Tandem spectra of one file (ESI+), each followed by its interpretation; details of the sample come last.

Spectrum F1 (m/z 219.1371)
# Other peaks (0-20%)
121.0280 [C7H5O2+], 135.0551, 135.0802 [C9H11O+], 136.0388, 145.0648 [C10H9O+], 147.0804 [C10H11O+], 149.0595 [C9H9O2+], 149.0959 [C10H13O+], 159.1167 [C12H15+], 161.1317 [C12H17+], 163.0750 [C10H11O2+], 163.1113 [C11H15O+], 173.0957 [C12H13O+], 175.1112 [C12H15O+], 177.0893, 177.1272 [C12H17O+], 190.0938, 191.0700, 191.1069 [C12H15O2+], 191.1427 [C13H19O+], 192.1017, 192.1208, 201.0911, 201.1271 [C14H17O+], 201.1637, 210.1121, 210.1316
# Main peaks (20-100%)
219.1370 [C14H19O2+ precursor]
Call: Likely formula C14H18O2 ([M+H]+, ion C14H19O2+). RT 7.6 min.

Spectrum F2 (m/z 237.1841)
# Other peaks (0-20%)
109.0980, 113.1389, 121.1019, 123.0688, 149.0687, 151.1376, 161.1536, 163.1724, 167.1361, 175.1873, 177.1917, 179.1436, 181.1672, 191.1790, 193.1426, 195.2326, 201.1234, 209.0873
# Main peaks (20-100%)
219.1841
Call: Composition C15H25O2+; not identified further. This scan alone may not settle the call. Much of the strong signal is not assigned to this ion. RT 7.6 min.

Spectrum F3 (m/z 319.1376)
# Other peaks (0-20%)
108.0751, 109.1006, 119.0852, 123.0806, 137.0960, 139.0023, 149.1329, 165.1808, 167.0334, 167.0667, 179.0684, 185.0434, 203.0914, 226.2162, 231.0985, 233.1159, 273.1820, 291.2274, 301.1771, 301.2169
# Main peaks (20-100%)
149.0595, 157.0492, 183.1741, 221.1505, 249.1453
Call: Best ion formula, uncertain: C14H23O8+. RT 7.4 min.

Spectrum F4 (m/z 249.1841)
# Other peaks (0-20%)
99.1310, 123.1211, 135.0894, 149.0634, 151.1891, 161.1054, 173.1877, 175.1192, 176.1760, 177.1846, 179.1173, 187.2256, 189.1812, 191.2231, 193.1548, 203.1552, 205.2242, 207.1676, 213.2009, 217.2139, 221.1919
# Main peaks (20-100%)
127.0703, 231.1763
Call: Best ion formula, uncertain: C16H25O2+. This scan alone may not settle the call. RT 7.1 min.

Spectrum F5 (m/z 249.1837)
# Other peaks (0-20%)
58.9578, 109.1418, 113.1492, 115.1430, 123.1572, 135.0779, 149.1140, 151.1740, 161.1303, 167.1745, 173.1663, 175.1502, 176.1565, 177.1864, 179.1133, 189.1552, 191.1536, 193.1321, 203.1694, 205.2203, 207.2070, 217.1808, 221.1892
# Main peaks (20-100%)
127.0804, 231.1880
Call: Composition C16H25O2+; not identified further. This scan alone may not settle the call. Much of the strong signal is not assigned to this ion. RT 8.3 min.

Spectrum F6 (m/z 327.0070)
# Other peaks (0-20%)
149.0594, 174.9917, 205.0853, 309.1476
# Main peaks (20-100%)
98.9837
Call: Best ion formula, uncertain: C9H19Cl3O4P+. RT 8.2 min.
Ranked candidates for C9H18Cl3O4P [M+H]+: Tris(2-chloropropyl) phosphate, CC(Cl)COP(=O)(OCC(C)Cl)OCC(C)Cl 37% | Tris(1-chloro-2-propyl)phosphate, CC(CCl)OP(=O)(OC(C)CCl)OC(C)CCl 17% | bis(1-chloropropan-2-yl) 2-chloropropyl phosphate, CC(Cl)COP(=O)(OC(C)CCl)OC(C)CCl 6% | 1-chloropropan-2-yl bis(2-chloropropyl) phosphate, CC(Cl)COP(=O)(OCC(C)Cl)OC(C)CCl 4% | Tris(3-chloropropyl) phosphate, O=P(OCCCCl)(OCCCCl)OCCCCl 4% | not listed 32%

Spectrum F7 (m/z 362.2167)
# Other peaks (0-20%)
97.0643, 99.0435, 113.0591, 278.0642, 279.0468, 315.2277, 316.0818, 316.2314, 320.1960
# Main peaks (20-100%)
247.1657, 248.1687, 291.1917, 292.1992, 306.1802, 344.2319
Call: Low-mass fragments fit 113.0591 C6H9O2+, 99.0435 C5H7O2+, 97.0643 C6H9O+. RT 7.4 min.

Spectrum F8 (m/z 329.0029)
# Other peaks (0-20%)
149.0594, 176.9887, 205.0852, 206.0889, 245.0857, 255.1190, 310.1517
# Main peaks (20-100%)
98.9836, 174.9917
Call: Candidate ion formulas, none certain: C6H11N4O8P2+ (63% of fragment height). RT 7.4 min.

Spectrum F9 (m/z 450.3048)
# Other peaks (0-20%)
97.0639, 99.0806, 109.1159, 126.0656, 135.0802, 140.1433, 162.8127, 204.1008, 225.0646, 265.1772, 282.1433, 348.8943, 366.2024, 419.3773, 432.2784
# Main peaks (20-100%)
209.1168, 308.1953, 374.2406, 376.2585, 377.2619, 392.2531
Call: Low-mass fragments fit 140.1433 C9H18N+, 135.0802 C9H11O+, 126.0656 C5H8N3O+, 99.0806 C6H11O+. RT 7.3 min.

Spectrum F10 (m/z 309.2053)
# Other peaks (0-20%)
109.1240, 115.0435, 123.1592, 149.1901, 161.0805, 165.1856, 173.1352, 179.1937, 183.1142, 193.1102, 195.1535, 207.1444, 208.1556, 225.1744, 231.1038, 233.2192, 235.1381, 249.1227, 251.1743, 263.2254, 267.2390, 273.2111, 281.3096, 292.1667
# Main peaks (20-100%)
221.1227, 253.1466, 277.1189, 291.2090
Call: Composition C18H29O4+; not identified further. This scan alone may not settle the call. Much of the strong signal is not assigned to this ion. RT 8.0 min.

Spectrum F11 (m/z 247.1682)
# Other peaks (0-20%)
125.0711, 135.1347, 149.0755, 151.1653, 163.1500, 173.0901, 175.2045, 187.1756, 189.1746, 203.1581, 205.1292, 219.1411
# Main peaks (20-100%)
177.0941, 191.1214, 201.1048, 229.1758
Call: Composition C16H23O2+; not identified further. This scan alone may not settle the call. Much of the strong signal is not assigned to this ion. RT 8.5 min.

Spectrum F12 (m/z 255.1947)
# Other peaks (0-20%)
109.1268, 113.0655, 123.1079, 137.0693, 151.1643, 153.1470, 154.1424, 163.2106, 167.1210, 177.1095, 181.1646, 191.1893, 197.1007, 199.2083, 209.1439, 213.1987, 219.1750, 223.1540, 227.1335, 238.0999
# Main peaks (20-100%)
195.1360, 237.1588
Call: Composition C15H27O3+; not identified further. This scan alone may not settle the call. Much of the strong signal is not assigned to this ion. RT 7.3 min.

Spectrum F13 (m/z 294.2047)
# Other peaks (0-20%)
149.0599 [C9H9O2+], 160.1325, 161.0952 [C11H13O+], 165.0532 [C9H9O3+], 171.0468, 175.1113, 209.1273, 210.1320, 238.1183, 253.1043, 258.8652, 266.2957, 276.1906, 276.2339, 277.2162
# Main peaks (20-100%)
182.0575, 203.1060, 221.1166 [C13H17O3+]
Call: Best ion formula, uncertain: C17H28NO3+. This ion alone may not settle the call. RT 8.5 min.

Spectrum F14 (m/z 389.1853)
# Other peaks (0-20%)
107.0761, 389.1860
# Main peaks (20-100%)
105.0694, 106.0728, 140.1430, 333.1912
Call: Low-mass fragments fit 140.1430 C9H18N+, 105.0694 C8H9+. RT 7.3 min.

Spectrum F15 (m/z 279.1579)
# Other peaks (0-20%)
109.1006, 137.0957 [C9H13O+], 261.2203, 279.1580 [C16H23O4+ precursor]
# Main peaks (20-100%)
149.0228 [C8H5O3+]
Call: Likely formula C16H22O4 ([M+H]+, ion C16H23O4+). RT 7.8 min.
Ranked candidates for C16H22O4 [M+H]+: Dibutyl phthalate, CCCCOC(=O)c1ccccc1C(=O)OCCCC 30% | Diisobutyl phthalate, CC(C)COC(=O)c1ccccc1C(=O)OCC(C)C 7% | MEHP, CCCCC(CC)COC(=O)c1ccccc1C(=O)O 5% | not listed 58%

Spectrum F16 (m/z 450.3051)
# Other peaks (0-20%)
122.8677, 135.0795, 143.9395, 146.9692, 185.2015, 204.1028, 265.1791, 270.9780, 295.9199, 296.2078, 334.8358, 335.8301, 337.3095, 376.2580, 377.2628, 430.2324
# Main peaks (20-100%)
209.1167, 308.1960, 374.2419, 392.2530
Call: Unassigned. RT 8.5 min.

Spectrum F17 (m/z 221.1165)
# Other peaks (0-20%)
99.1365, 133.1238, 135.1575, 137.1016, 149.0994, 151.0814, 161.1752, 163.0966, 175.1321, 177.2080, 179.1607, 193.1054
# Main peaks (20-100%)
165.0546 [C9H9O3+], 203.1425
Call: Composition C13H17O3+; not identified further. This scan alone may not settle the call. RT 8.2 min.

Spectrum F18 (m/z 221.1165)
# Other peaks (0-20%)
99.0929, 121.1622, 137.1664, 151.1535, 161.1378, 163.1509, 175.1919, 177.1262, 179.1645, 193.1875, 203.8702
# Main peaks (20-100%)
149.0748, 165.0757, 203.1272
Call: Composition C13H17O3+; not identified further. This scan alone may not settle the call. Much of the strong signal is not assigned to this ion. RT 7.2 min.

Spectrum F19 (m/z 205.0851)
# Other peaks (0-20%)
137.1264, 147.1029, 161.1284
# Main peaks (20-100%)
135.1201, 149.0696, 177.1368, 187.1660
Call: Best ion formula, uncertain: C12H13O3+. This scan alone may not settle the call. Much of the strong signal is not assigned to this ion. RT 8.1 min.

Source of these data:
Organism or sample type: Homo sapiens
Mass spectrometer: LTQ Orbitrap Velos
This injection: material: primary human microvascular endothelial cells; method: lipidomics, positive mode, HSS T3 column, LTQ Orbitrap Velos; treatment: icMERS-CoV infection; extract: MPLEx chloroform phase (lipids); time: 24 h
Data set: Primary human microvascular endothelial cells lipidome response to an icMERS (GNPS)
